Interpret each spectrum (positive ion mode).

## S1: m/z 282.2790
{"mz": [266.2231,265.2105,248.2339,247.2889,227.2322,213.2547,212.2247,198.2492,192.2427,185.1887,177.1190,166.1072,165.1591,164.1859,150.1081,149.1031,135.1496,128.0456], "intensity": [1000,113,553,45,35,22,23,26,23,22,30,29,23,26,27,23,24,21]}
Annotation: Best ion formula, uncertain: C18H36NO+. Some main peaks are unassigned, so the spectrum may be mixed. RT = 2.1 min

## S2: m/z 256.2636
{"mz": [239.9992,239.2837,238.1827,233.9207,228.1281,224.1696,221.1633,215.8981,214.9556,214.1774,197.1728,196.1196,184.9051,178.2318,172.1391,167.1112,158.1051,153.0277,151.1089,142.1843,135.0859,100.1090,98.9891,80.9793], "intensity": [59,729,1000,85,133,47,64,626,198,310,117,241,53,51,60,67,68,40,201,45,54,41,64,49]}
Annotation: Best ion formula, uncertain: C16H34NO+. This scan alone may not settle the call. Some main peaks are unassigned, so the spectrum may be mixed. RT = 2.1 min

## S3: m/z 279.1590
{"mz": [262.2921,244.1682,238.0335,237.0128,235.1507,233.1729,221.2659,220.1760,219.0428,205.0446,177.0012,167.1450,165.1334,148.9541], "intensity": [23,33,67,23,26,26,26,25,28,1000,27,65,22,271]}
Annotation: Best ion formula, uncertain: C16H23O4+. This scan alone may not settle the call. Some main peaks are unassigned, so the spectrum may be mixed. RT = 2.2 min

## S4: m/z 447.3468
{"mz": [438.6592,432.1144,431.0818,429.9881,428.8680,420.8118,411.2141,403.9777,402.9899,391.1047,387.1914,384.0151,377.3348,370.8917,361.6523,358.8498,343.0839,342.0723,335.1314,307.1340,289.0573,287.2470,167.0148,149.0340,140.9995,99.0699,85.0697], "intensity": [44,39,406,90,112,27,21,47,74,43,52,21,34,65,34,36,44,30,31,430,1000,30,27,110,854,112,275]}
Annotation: Best ion formula, uncertain: C28H47O4+. This scan alone may not settle the call. Some main peaks are unassigned, so the spectrum may be mixed. RT = 2.3 min

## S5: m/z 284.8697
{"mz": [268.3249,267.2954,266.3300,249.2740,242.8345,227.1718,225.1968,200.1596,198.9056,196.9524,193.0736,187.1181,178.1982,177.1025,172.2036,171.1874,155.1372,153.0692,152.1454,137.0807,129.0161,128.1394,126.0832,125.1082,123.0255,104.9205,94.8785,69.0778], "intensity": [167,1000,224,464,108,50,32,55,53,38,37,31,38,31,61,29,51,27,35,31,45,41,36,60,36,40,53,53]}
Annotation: Reads as inorganic or metal-containing ion. This scan alone may not settle the call. (p = 0.78). RT = 2.3 min

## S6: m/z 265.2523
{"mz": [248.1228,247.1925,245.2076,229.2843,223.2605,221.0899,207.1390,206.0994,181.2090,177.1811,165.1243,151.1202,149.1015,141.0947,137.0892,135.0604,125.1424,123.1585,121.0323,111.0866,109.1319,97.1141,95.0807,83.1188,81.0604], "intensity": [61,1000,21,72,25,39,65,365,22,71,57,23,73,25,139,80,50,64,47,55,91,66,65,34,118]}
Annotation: Best ion formula, uncertain: C18H33O+. This scan alone may not settle the call. Some main peaks are unassigned, so the spectrum may be mixed. RT = 2.4 min

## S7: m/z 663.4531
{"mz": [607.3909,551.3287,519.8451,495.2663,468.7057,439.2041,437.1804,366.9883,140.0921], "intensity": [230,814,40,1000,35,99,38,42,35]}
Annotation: [M+H]+ of C42H63O4P; probably Tris(2,4-di-tert-butylphenyl)phosphate, CC(C)(C)c1ccc(OP(=O)(Oc2ccc(C(C)(C)C)cc2C(C)(C)C)Oc2ccc(C(C)(C)C)cc2C(C)(C)C)c(C(C)(C)C)c1 or a near isomer. (p = 0.75). RT = 2.5 min.
Annotated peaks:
439.2041 C26H32O4P+
495.2663 C30H40O4P+
551.3287 C34H48O4P+
607.3909 C38H56O4P+ (loss of C4H8)
Possible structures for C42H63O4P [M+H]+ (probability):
Tris(2,4-di-tert-butylphenyl)phosphate, CC(C)(C)c1ccc(OP(=O)(Oc2ccc(C(C)(C)C)cc2C(C)(C)C)Oc2ccc(C(C)(C)C)cc2C(C)(C)C)c(C(C)(C)C)c1, p=40%
tris(3,5-ditert-butylphenyl) phosphate, CC(C)(C)c1cc(OP(=O)(Oc2cc(C(C)(C)C)cc(C(C)(C)C)c2)Oc2cc(C(C)(C)C)cc(C(C)(C)C)c2)cc(C(C)(C)C)c1, p=4%
something else, p=56%

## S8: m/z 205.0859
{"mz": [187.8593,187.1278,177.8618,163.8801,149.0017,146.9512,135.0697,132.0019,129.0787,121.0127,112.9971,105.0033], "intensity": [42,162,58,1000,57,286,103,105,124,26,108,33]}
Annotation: Best ion formula, uncertain: C12H13O3+. This scan alone may not settle the call. Some main peaks are unassigned, so the spectrum may be mixed. RT = 2.6 min

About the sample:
Species: Homo sapiens
Acquired on: LTQ Orbitrap Velos
Study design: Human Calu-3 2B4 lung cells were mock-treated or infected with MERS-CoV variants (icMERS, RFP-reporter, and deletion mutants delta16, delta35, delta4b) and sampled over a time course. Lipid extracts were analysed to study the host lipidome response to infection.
Time: 7 hours
Material: Calu-3 2B4 cells
Method: lipidomics, positive mode
Treatment: MERS-CoV delta16 mutant infection
Project: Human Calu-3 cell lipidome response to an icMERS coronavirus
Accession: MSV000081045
